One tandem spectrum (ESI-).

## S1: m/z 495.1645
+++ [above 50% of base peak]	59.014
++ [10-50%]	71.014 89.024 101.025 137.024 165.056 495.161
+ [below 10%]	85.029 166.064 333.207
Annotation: Fragments with one fitting formula: 101.025 C4H5O3-, 89.024 C3H5O3-, 71.014 C3H3O2-, 59.014 C2H3O2-. Collision energy 27.5.

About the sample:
Study organism: Taxus wallichiana var. chinensis
Mass spectrometer: Q Exactive
Dataset: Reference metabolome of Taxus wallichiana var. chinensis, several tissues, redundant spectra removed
